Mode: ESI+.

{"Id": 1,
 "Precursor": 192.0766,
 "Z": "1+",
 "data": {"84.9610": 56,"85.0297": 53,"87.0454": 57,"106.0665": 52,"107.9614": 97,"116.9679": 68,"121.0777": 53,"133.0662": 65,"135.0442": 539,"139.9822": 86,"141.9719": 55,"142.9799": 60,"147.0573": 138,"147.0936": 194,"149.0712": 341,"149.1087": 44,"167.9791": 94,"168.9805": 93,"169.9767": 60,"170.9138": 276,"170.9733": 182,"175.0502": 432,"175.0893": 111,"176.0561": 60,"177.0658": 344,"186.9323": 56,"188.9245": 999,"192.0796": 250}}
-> Likely formula C9H9N3O2 ([M+H]+, ion C9H10N3O2+). tR 0.9 min.

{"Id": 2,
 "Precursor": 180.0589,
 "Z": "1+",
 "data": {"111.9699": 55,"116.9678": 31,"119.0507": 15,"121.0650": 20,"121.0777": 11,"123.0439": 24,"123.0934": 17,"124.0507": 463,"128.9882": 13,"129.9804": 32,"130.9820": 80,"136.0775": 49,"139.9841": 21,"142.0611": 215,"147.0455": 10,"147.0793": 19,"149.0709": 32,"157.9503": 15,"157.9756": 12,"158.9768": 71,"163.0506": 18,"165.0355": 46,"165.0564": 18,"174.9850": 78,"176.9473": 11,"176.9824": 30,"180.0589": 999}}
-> No confident formula. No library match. tR 0.9 min.

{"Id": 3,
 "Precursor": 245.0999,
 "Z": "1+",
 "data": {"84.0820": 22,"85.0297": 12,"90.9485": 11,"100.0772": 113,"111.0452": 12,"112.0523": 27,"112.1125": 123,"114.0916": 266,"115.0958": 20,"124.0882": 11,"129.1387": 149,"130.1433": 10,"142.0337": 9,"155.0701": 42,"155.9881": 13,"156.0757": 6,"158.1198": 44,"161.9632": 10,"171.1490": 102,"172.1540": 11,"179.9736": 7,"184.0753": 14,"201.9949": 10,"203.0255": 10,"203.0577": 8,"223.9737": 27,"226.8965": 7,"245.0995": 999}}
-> No confident formula. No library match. tR 0.9 min.

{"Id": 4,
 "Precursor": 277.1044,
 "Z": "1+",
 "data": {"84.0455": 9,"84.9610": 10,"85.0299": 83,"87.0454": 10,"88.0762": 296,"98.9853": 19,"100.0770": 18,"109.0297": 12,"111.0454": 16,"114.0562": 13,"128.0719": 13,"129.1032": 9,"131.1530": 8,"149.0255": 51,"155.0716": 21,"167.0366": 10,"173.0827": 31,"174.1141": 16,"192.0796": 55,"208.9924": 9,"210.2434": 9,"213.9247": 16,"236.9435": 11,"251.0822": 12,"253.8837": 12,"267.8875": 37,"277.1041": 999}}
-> Tentative composition C10H22KO6+. Another ion of the same compound would help confirm this. tR 1.0 min.

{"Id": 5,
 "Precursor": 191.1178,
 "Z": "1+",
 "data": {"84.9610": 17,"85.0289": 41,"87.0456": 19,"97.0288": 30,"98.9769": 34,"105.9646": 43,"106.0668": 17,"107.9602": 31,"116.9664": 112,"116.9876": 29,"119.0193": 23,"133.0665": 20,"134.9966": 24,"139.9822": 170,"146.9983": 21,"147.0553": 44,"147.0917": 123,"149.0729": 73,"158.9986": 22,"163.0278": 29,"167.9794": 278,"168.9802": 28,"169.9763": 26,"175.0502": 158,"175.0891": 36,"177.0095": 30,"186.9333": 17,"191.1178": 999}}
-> Tentative composition C11H15N2O+. A better scan would help confirm this. tR 1.0 min.

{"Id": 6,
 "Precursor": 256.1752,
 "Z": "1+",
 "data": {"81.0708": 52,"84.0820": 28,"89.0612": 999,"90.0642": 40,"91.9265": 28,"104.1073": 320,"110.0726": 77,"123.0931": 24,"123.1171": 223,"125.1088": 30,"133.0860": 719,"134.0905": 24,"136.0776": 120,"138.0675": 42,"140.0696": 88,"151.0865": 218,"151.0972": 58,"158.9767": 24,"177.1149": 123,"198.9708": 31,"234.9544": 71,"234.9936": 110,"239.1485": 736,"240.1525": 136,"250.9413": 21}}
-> Ion formula C10H26NO6+; adduct and structure open. Another ion of the same compound would help confirm this. Estimated probability 0.98. tR 1.0 min.
Annotated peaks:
m/z 81.0708 C6H9+ (C4H17NO6 lost)
m/z 123.1171 C9H15+ (CH11NO6 lost)
m/z 151.0972 C6H15O4+ (C4H11NO2 lost)
m/z 239.1485 C10H23O6+ (NH3 lost)

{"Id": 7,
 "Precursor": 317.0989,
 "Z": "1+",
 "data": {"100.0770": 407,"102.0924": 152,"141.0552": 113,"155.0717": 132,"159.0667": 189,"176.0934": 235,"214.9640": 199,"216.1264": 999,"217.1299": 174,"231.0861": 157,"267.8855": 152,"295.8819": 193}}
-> Low-mass fragments fit 141.0552 C7H9O3+, 102.0924 C5H12NO+. No confident formula. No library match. tR 1.0 min.

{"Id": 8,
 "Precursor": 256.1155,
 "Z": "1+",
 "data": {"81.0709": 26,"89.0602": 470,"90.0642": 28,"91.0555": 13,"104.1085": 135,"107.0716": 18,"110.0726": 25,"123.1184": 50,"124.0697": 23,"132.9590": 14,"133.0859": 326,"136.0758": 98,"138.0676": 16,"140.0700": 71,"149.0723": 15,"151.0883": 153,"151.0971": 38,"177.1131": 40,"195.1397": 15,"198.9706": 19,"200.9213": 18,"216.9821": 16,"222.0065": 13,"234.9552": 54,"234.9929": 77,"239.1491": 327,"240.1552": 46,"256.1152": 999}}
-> Likely formula C10H19NO5 ([M+Na]+, ion C10H19NNaO5+). A better scan would help confirm this. Estimated probability 0.85. tR 1.0 min.
Annotated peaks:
m/z 81.0709 C6H9+ (C4H10NNaO5 lost)
m/z 89.0602 C4H9O2+ (C6H10NNaO3 lost)
m/z 136.0758 C8H10NO+ (C2H9NaO4 lost)
m/z 140.0700 C7H10NO2+ (C3H9NaO3 lost)
m/z 151.0971 C6H15O4+ (C4H4NNaO lost)
m/z 177.1131 C8H17O4+ (C2H2NNaO lost)
m/z 256.1152 C10H19NNaO5+ (precursor)

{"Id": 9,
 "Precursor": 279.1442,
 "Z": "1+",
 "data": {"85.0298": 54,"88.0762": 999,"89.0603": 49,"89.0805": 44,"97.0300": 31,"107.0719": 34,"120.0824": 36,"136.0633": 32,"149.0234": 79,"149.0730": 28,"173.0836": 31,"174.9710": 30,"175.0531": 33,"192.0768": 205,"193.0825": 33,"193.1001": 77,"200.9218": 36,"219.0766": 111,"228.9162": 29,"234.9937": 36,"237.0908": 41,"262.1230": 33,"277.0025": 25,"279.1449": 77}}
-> Likely formula C13H18N4O3 ([M+H]+, ion C13H19N4O3+). Estimated probability 0.87. tR 1.1 min.
Annotated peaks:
m/z 88.0762 C4H10NO+ (C9H9N3O2 lost)
m/z 149.0234 C8H5O3+ (C5H14N4 lost)
m/z 192.0768 C9H10N3O2+ (C4H9NO lost)
m/z 219.0766 C11H11N2O3+ (C2H8N2 lost)
m/z 279.1449 C13H19N4O3+ (precursor)

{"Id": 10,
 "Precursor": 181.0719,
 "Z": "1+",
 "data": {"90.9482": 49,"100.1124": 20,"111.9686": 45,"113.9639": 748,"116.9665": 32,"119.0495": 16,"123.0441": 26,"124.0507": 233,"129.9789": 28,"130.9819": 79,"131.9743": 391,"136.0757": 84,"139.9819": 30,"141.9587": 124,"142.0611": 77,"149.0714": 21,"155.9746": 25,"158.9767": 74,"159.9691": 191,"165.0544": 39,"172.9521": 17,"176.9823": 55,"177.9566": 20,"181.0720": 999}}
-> Ion formula C7H9N4O2+; adduct and structure open. Much of the strong signal is not assigned to this ion. tR 1.1 min.

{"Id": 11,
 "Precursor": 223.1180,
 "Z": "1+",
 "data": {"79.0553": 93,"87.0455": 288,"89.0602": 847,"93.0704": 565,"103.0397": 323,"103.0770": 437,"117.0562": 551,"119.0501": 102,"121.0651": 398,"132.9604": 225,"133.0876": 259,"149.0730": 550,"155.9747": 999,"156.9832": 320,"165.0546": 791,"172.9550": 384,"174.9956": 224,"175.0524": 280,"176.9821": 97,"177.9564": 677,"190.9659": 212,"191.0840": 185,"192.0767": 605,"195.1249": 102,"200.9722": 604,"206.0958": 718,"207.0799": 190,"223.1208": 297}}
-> Ion formula C9H19O6+; adduct and structure open. A better scan would help confirm this. Much of the strong signal is not assigned to this ion. tR 1.2 min.

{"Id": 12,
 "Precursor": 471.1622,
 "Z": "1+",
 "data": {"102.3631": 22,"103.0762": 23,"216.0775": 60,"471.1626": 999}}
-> Tentatively 1,4,7,14,17,20-hexaoxacyclohexacosane-8,13,21,26-tetrone, O=C1CCCCC(=O)OCCOCCOC(=O)CCCCC(=O)OCCOCCO1 (C20H32O10, [M+K]+). Another ion of the same compound would help confirm this. Estimated probability 0.59. tR 1.2 min.
Annotated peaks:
m/z 103.0762 C5H11O2+
m/z 471.1626 C20H32KO10+ (precursor)

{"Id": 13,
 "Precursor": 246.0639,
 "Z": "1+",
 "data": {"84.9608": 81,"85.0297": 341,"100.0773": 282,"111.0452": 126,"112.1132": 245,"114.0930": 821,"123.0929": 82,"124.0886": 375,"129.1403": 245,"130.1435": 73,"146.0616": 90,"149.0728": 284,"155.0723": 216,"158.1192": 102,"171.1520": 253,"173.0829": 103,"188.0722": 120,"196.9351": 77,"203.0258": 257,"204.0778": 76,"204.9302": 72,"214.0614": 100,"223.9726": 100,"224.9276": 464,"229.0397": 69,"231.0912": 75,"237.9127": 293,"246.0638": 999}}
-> Low-mass fragments fit 123.0929 C7H11N2+, 111.0452 C6H7O2+. No confident formula. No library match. tR 1.2 min.

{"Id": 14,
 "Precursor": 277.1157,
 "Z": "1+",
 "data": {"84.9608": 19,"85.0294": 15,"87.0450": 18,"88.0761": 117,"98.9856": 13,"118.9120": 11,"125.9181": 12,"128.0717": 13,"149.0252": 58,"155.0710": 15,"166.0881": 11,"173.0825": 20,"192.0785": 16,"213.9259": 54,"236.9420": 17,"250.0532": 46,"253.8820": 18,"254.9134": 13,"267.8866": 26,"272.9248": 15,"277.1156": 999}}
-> Ion formula C12H18N2NaO4+; adduct and structure open. Another ion of the same compound would help confirm this. tR 1.2 min.

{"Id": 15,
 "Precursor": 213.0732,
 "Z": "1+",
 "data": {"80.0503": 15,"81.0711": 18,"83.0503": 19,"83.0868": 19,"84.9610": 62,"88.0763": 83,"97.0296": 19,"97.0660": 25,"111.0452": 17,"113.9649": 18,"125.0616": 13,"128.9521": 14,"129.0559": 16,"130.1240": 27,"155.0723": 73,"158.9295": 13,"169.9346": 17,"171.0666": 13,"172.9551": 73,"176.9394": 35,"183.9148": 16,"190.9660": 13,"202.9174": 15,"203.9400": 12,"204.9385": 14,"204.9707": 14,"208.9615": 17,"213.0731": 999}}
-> Tentative composition C8H14NaO5+. A better scan would help confirm this. tR 1.2 min.

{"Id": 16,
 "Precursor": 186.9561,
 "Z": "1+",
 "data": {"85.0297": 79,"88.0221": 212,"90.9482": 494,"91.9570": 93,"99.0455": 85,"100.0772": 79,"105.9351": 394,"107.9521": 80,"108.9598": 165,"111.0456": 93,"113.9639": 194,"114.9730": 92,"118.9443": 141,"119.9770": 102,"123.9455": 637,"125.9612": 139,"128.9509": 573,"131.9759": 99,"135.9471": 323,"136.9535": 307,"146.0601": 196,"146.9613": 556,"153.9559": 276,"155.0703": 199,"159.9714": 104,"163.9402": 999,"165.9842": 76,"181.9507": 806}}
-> Reads as inorganic or metal-containing ion. Estimated probability 0.80. tR 1.2 min.

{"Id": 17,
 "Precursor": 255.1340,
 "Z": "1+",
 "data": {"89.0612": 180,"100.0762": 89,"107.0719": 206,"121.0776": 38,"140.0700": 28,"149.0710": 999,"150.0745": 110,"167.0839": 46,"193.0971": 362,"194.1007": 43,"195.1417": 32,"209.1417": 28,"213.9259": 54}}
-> Tentative composition C12H19N2O4+. The call may need more than this one scan. Estimated probability 0.58. tR 1.2 min.
Annotated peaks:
m/z 100.0762 C5H10NO+ (C7H9NO3 lost)
m/z 149.0710 C8H9N2O+ (C4H10O3 lost)
m/z 193.0971 C10H13N2O2+ (C2H6O2 lost)
Structure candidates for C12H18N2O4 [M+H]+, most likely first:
Cc1ccc(NC(=O)OCCOCCO)cc1N: 10%
Cc1ccc(N)cc1NC(=O)OCCOCCO: 7%
something else: 83%

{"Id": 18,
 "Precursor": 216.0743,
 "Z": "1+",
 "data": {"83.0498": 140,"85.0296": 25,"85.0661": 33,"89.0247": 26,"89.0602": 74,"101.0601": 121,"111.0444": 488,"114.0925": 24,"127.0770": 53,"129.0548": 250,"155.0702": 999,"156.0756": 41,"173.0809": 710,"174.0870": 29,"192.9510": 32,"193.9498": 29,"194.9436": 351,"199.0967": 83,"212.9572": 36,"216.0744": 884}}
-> Ion formula C9H11N3NaO2+; adduct and structure open. Another ion of the same compound would help confirm this. tR 1.2 min.

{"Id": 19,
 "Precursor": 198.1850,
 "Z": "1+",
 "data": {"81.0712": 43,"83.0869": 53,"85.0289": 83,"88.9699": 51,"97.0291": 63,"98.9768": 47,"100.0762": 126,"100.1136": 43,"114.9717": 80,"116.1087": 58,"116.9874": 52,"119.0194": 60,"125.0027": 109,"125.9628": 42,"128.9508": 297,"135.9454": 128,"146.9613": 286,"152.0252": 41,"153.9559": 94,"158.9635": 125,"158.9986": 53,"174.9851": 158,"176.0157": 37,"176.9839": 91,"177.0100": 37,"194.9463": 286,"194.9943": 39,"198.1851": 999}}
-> Tentative composition C12H24NO+. A better scan would help confirm this. Much of the strong signal is not assigned to this ion. tR 1.3 min.

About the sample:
Organism: Homo sapiens
Instrument: Q Exactive
Study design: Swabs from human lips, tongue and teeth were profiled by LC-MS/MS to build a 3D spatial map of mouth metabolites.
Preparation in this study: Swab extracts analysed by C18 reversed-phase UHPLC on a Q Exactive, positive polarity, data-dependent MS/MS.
Method: C18 RP-UHPLC, Q Exactive, positive mode
Material: mouth swab
Project: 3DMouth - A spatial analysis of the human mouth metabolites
